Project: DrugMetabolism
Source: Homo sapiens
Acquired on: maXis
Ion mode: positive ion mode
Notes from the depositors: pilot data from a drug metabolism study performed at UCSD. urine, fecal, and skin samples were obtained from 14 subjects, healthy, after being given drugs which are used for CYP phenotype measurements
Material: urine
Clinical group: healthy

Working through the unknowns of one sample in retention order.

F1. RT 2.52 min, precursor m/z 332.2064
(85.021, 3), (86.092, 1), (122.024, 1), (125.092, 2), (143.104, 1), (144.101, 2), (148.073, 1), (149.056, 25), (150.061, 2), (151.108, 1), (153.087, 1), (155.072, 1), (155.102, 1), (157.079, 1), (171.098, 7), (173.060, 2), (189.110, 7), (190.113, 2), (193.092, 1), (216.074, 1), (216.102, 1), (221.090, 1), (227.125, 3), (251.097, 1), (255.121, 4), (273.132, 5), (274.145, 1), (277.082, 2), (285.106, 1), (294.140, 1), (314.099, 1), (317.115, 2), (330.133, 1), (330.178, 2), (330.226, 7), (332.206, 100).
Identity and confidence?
Ion formula probably C16H30NO6+.

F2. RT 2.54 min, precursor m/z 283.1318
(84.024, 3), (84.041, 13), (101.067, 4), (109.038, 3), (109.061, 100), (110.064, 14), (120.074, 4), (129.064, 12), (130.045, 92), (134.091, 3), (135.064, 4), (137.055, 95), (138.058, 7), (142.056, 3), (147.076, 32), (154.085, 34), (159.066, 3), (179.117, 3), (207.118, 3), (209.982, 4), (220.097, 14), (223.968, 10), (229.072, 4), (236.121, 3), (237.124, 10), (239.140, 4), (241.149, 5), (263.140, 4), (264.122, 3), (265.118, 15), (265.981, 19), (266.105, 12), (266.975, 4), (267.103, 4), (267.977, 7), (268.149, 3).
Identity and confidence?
C13H19N2O5+; most likely C13H18N2O5 as [M+H]+. No structure assigned. Likely class: Carboxylic acids and derivatives. Confidence 0.87.
Peak formulas, by exact mass: 109.061 C2H9N2O3+ | 129.064 C5H9N2O2+ | 137.055 C3H9N2O4+ | 147.076 C5H11N2O3+ | 154.085 C8H12NO2+ | 220.097 C12H14NO3+ loss of CH5NO2 | 237.124 C12H17N2O3+ loss of CH2O2 | 239.140 C12H19N2O3+ loss of CO2 | 265.118 C13H17N2O4+ loss of H2O

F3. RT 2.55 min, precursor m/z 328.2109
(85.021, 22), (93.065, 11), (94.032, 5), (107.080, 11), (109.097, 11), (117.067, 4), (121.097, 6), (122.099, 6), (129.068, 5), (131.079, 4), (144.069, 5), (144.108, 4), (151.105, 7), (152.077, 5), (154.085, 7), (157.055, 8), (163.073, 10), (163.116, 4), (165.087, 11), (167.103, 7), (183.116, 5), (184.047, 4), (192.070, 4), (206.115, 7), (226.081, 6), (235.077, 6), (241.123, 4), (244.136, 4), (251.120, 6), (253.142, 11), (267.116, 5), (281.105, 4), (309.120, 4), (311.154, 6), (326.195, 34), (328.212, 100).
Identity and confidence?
Ion formula probably C17H30NO5+. This ion alone may not settle the call.

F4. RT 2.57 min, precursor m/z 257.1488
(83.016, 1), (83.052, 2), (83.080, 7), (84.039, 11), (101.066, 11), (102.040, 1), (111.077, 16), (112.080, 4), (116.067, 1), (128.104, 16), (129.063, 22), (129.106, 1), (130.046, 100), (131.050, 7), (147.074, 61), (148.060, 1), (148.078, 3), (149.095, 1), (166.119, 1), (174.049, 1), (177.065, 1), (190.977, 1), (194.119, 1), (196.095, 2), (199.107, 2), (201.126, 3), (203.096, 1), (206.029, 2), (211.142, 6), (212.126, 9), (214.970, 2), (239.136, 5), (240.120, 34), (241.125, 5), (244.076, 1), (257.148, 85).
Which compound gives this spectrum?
C12H21N2O4+; most likely C12H20N2O4 as [M+H]+. No structure assigned. Much of the strong signal is not assigned to this ion.

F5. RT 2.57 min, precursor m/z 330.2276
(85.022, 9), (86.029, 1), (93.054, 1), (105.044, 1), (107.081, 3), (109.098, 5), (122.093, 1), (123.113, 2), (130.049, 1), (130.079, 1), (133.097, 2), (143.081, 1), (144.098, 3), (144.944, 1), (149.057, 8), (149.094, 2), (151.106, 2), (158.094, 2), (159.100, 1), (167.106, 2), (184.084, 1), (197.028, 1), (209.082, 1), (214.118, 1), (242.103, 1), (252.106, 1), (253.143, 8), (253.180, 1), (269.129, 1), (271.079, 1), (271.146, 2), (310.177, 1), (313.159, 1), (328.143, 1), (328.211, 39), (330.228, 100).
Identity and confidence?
Ion formula probably C17H32NO5+. A better scan would help confirm this.

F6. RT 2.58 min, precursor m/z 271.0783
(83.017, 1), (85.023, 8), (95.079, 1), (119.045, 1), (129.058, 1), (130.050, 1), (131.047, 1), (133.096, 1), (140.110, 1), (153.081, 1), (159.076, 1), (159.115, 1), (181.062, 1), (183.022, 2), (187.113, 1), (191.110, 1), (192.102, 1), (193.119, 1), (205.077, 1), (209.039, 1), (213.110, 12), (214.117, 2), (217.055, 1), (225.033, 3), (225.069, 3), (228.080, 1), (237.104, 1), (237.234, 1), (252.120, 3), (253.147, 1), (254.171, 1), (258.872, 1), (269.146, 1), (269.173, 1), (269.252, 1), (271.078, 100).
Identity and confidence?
Composition C10H16NaO7+; not identified further. A better scan would help confirm this.

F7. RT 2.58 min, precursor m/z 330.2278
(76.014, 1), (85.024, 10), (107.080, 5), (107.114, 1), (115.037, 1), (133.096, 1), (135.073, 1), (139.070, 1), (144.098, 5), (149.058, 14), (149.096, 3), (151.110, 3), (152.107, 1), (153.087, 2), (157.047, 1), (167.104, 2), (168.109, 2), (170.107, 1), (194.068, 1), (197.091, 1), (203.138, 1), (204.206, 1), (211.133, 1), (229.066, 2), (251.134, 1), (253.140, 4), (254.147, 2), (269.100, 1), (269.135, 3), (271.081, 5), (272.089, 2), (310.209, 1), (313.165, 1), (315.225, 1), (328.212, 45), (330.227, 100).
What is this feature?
Ion formula probably C17H32NO5+. A better scan would help confirm this.

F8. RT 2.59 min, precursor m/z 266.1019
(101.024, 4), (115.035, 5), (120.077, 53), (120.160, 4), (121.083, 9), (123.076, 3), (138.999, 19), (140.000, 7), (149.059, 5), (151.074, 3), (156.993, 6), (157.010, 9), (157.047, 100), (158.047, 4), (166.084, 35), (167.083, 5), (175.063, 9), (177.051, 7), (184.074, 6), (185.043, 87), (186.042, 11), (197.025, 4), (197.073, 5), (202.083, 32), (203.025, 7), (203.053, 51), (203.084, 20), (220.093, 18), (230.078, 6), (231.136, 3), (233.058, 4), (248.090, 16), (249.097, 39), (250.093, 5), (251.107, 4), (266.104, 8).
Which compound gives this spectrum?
Ion formula probably C13H16NO5+.

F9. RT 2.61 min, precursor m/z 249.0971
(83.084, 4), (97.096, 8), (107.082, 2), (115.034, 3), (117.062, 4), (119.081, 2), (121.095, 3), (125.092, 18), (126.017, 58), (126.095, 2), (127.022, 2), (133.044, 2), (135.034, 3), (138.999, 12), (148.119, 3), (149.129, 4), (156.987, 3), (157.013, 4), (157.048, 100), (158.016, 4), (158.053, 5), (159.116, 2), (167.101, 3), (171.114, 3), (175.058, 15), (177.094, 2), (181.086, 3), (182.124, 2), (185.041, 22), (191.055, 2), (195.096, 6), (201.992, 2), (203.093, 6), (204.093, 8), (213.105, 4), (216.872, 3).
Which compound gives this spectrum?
Ion formula probably C10H17O7+. Confidence 0.59.
Peak formulas, by exact mass: 157.048 C7H9O4+ loss of C3H8O3 | 175.058 C7H11O5+ loss of C3H6O2
Ranked candidates for C10H16O7 [M+H]+: 5-ethoxy-3-ethoxycarbonyl-3-hydroxy-5-oxopentanoic acid, CCOC(=O)CC(O)(CC(=O)O)C(=O)OCC: 15% | CCOC(=O)CC(O)(CC(=O)OCC)C(=O)O: 4% | none of these: 81%

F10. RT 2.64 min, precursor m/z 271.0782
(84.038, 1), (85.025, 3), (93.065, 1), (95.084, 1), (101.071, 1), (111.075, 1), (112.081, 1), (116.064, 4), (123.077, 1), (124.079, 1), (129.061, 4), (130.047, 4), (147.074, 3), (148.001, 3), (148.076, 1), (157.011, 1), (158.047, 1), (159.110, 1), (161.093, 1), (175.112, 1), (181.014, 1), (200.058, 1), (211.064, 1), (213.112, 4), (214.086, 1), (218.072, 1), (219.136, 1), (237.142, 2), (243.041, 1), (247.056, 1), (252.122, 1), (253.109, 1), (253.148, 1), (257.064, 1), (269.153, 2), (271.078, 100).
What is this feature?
Composition C10H16NaO7+; not identified further. A better scan would help confirm this.

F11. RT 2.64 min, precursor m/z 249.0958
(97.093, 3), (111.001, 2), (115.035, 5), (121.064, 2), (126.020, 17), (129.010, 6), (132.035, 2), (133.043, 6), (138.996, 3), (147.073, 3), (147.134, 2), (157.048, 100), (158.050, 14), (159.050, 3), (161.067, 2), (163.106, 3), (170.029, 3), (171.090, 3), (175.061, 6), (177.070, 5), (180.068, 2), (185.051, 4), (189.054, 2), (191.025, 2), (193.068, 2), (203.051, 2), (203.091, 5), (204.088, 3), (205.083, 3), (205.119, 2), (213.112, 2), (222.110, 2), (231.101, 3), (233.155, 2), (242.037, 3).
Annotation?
C10H17O7+; most likely C10H16O7 as [M+H]+. No structure assigned. Confidence 0.71.
Peak formulas, by exact mass: 157.048 C7H9O4+ loss of C3H8O3 | 175.061 C7H11O5+ loss of C3H6O2 | 203.091 C9H15O5+ loss of CH2O2
Ranked candidates for C10H16O7 [M+H]+: trimethyl (2R)-2-hydroxybutane-1,2,4-tricarboxylate, COC(=O)CCC(O)(CC(=O)OC)C(=O)OC: 19% | trimethyl 2-hydroxybutane-1,2,3-tricarboxylate, COC(=O)CC(O)(C(=O)OC)C(C)C(=O)OC: 11% | trimethyl 2-methoxypropane-1,2,3-tricarboxylate, COC(=O)CC(CC(=O)OC)(OC)C(=O)OC: 6% | none of these: 64%

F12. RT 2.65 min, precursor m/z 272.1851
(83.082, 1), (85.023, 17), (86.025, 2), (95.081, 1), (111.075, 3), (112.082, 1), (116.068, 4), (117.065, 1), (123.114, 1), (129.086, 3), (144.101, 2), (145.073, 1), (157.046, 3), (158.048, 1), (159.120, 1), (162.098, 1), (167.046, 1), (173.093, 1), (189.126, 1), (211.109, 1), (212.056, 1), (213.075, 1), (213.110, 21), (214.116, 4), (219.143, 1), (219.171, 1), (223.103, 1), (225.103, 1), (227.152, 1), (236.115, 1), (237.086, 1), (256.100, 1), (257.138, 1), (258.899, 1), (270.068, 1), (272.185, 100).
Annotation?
Composition C14H26NO4+; not identified further.

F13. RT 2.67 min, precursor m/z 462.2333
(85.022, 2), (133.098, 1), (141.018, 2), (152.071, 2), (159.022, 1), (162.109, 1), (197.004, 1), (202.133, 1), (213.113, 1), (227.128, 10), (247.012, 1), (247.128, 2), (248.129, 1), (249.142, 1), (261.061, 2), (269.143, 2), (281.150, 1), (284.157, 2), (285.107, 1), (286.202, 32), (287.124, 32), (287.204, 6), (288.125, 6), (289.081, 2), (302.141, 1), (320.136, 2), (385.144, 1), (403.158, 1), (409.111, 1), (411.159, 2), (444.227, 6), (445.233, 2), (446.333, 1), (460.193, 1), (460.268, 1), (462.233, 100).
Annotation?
Ion formula probably C21H36NO10+. Possibly formed in the source.

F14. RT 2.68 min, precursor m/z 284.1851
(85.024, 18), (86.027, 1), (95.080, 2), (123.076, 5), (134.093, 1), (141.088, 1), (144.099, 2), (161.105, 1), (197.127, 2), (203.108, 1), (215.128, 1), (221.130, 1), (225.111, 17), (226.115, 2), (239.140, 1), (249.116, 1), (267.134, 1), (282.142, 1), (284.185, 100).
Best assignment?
Ion formula probably C15H26NO4+. A better scan would help confirm this.

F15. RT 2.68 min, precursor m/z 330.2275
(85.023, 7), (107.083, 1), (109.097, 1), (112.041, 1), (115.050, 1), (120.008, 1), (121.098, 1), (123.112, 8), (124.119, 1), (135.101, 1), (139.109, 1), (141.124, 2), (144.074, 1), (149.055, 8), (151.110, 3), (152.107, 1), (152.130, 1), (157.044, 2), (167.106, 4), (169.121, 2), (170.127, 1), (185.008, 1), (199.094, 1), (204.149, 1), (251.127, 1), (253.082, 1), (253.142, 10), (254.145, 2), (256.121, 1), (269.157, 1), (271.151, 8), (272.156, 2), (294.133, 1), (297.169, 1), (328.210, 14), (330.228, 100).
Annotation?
Ion formula probably C17H32NO5+.

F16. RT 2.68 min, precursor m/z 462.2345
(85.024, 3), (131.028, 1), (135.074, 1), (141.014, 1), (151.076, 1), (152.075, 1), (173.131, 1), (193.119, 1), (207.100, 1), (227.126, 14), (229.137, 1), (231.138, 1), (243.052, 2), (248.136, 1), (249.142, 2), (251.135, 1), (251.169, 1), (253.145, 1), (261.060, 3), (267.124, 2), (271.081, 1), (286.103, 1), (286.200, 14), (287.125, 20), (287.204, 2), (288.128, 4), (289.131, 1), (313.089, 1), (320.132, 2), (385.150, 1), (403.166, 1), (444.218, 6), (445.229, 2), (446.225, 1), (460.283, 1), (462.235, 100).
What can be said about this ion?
Ion formula probably C21H36NO10+. This spectrum alone may not be enough to confirm it. Confidence 0.69.
Peak formulas, by exact mass: 173.131 C13H17+ | 227.126 C12H19O4+ | 231.138 C15H19O2+ | 261.060 C10H13O8+ | 267.124 C14H19O5+ | 271.081 C12H15O7+ | 286.200 C15H28NO4+ | 320.132 C13H22NO8+ | 385.150 C18H25O9+ loss of C3H11NO | 444.218 C21H34NO9+ loss of H2O | 462.235 precursor
